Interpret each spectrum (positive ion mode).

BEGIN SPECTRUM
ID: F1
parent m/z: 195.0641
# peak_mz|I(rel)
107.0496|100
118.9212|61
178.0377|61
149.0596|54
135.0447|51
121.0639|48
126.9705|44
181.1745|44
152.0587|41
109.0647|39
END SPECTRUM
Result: Ion formula probably C10H11O4+. Estimated probability 0.68. Eluted at 5.1 min. Energy setting: 15.
Assigned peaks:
  107.0496 = C7H7O+
  109.0647 = C7H9O+
  121.0639 = C8H9O+
  135.0447 = C8H7O2+
  149.0596 = C9H9O2+

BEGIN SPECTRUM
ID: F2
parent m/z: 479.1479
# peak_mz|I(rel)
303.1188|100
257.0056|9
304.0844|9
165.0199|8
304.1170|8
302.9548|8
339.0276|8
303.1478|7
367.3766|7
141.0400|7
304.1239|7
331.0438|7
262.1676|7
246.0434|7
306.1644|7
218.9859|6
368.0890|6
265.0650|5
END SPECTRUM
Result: Precursor loses C6H8O6 to 303.1188. Candidate ion formulas, none certain: C22H27N2O8S+, score 0.10. Eluted at 5.0 min. Energy setting: 15.

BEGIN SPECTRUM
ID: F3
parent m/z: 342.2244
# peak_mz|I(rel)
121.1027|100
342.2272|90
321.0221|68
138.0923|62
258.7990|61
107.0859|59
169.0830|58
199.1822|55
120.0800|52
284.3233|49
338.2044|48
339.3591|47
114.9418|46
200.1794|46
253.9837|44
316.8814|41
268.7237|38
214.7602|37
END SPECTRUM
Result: Ion formula probably C18H32NO5+. This scan alone may not settle the call. Much of the strong signal is not assigned to this ion. Eluted at 3.9 min. Energy setting: 15.

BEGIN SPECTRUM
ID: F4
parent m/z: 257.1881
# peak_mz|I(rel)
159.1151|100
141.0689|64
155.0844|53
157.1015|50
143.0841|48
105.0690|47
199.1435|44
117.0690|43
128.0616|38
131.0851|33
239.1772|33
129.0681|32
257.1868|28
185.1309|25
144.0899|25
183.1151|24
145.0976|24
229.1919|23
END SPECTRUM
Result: Ion formula probably C18H25O+. This scan alone may not settle the call. Eluted at 4.3 min. Energy setting: 15.

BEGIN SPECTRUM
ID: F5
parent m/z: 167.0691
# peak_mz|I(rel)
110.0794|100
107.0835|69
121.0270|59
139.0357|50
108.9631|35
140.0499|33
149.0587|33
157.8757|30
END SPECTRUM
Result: The ion is C9H11O3+. This scan alone may not settle the call. Much of the strong signal is not assigned to this ion. Eluted at 8.0 min. Energy setting: 15.

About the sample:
Acquired on: Waters SYNAPT G2-S
